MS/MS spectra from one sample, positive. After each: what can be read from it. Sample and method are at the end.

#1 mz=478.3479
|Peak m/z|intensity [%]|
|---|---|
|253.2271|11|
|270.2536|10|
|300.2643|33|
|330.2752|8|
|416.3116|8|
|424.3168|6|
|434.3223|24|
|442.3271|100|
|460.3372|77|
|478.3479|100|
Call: Losses from the precursor: H2O to 460.3372, 2 H2O to 442.3271. Formula candidates: C23H48N3O7+ (score 0.27, explains 80%). It comes off at 8.2 min.

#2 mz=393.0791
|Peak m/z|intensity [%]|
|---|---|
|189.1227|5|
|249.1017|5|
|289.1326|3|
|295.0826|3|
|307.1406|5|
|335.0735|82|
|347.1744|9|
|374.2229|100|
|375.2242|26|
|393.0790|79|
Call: Tentative composition C16H18NaO10+. Another ion of the same compound would help confirm this. It comes off at 8.6 min.

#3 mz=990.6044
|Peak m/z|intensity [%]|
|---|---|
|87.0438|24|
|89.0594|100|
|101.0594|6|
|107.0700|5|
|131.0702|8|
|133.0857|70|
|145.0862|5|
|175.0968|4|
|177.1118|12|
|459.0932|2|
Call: By mass alone: 133.0857 C6H13O3+, 131.0702 C6H11O3+, 101.0594 C5H9O2+, 89.0594 C4H9O2+, 87.0438 C4H7O2+. It comes off at 8.7 min.

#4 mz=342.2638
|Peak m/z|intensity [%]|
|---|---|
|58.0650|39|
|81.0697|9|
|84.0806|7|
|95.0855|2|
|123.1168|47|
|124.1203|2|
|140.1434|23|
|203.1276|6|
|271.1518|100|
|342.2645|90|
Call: Tentative composition C19H36NO4+. Likely class: Fatty Acyls. It comes off at 8.7 min.
Annotated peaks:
342.2645 C19H36NO4+ (precursor)
203.1276 C10H19O4+ loss of C9H17N
140.1434 C9H18N+
123.1168 C9H15+
84.0806 C5H10N+
81.0697 C6H9+
58.0650 C3H8N+

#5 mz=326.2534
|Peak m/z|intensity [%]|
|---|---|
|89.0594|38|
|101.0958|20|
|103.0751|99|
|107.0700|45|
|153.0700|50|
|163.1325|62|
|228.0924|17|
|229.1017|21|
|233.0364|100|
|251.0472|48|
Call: Likely formula C15H32O6 ([M+NH4]+, ion C15H36NO6+). Likely class: Organooxygen compounds. It comes off at 8.9 min.
Annotated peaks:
163.1325 C8H19O3+ loss of C7H17NO3
107.0700 C4H11O3+
103.0751 C5H11O2+
101.0958 C6H13O+
89.0594 C4H9O2+

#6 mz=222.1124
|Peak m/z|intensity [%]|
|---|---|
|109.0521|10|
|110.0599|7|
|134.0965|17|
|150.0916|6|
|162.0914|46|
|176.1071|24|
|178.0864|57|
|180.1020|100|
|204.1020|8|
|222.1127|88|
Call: Likely formula C12H15NO3 ([M+H]+, ion C12H16NO3+). This scan alone may not settle the call. It comes off at 9.1 min.
Annotated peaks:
222.1127 C12H16NO3+ (precursor)
204.1020 C12H14NO2+ loss of H2O
180.1020 C10H14NO2+ loss of C2H2O
178.0864 C10H12NO2+ loss of C2H4O
176.1071 C11H14NO+ loss of CH2O2
162.0914 C10H12NO+ loss of C2H4O2
150.0916 C9H12NO+ loss of C3H4O2
134.0965 C9H12N+ loss of C3H4O3
110.0599 C6H8NO+ loss of C6H8O2

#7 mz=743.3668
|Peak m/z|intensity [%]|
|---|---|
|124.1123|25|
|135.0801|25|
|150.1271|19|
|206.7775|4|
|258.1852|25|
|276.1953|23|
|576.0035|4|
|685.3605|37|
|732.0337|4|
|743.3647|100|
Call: The ion is C31H60NaO18+. Another ion of the same compound would help confirm this. It comes off at 9.1 min.

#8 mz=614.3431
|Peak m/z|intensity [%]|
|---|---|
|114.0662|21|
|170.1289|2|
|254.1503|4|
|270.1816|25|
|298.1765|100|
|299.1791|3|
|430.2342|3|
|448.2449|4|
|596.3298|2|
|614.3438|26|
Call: Formula candidates: C33H48N3O8+ (score 0.68, explains 96%). If right, neutral C33H47N3O8, [M+H]+. Assuming C33H48N3O8+: peaks explained: 298.1765 C14H24N3O4+, 270.1816 C13H24N3O3+, 114.0662 C4H8N3O+. It comes off at 9.2 min.

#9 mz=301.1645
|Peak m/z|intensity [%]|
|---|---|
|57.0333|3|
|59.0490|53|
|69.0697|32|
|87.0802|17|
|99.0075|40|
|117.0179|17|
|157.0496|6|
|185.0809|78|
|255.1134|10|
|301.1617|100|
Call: Formula candidates: C15H25O6+ (score 0.80, explains 73%). If right, neutral C15H24O6, [M+H]+. Assuming C15H25O6+: assigned ions: 185.0809 C9H13O4+, 157.0496 C7H9O4+, 117.0179 C4H5O4+, 99.0075 C4H3O3+, 87.0802 C5H11O+, 69.0697 C5H9+, 59.0490 C3H7O+. It comes off at 9.2 min.

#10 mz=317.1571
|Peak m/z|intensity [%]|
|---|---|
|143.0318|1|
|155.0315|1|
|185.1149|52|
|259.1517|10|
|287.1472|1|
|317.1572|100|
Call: Likely formula C13H26O7 ([M+Na]+, ion C13H26NaO7+). It comes off at 9.3 min.
Annotated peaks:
317.1572 C13H26NaO7+ (precursor)
259.1517 C11H24NaO5+ loss of C2H2O2
185.1149 C8H18NaO3+ loss of C5H8O4

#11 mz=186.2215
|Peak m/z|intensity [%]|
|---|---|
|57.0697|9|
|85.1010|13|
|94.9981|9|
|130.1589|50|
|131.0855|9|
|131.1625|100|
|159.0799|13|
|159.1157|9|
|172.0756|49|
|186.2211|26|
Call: The ion is C12H28N+. It comes off at 9.4 min.

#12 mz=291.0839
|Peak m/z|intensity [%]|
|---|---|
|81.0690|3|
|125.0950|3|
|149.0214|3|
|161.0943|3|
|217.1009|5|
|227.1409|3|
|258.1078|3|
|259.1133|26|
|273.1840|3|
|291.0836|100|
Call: The ion is C13H16NaO6+. Another ion of the same compound would help confirm this. It comes off at 9.4 min.

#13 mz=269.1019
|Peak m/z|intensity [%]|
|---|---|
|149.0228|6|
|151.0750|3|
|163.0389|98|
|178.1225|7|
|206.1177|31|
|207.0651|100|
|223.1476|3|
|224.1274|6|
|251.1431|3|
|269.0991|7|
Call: Tentative composition C13H17O6+. The call may need more than this one scan. It comes off at 9.5 min.
Annotated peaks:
269.0991 C13H17O6+ (precursor)
207.0651 C11H11O4+ loss of C2H6O2
163.0389 C9H7O3+ loss of C4H10O3
149.0228 C8H5O3+ loss of C5H12O3

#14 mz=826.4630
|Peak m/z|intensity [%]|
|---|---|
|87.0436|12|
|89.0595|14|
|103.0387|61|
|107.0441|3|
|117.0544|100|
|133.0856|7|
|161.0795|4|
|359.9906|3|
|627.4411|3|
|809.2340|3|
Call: [M+NH4]+ of C35H68O20; best candidate, uncertain: COC(=O)COCCOCCOCCOCCOCCOCCOCCOCCOCCOCCOCCOCCOCCOCCOCCOCC(=O)O. Likely class: Carboxylic acids and derivatives. It comes off at 9.6 min.
Annotated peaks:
133.0856 C6H13O3+
117.0544 C5H9O3+
103.0387 C4H7O3+
89.0595 C4H9O2+
87.0436 C4H7O2+
Structure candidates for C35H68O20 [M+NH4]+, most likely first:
COC(=O)COCCOCCOCCOCCOCCOCCOCCOCCOCCOCCOCCOCCOCCOCCOCCOCC(=O)O, p=51%
none of these, p=49%

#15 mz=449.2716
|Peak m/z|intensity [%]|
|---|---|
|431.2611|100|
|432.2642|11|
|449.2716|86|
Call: Likely formula C20H42O9 ([M+Na]+, ion C20H42NaO9+). Likely class: Organooxygen compounds. Another ion of the same compound would help confirm this. It comes off at 9.8 min.
Annotated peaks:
449.2716 C20H42NaO9+ (precursor)
431.2611 C20H40NaO8+ loss of H2O

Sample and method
Source given for the study: environmental samples
Acquired on: Q Exactive
Preparation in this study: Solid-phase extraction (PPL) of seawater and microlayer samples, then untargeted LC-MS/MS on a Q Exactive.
Material: filter
Extract: solid-phase extraction (PPL)
Setting: seaspray mesocosm
Study: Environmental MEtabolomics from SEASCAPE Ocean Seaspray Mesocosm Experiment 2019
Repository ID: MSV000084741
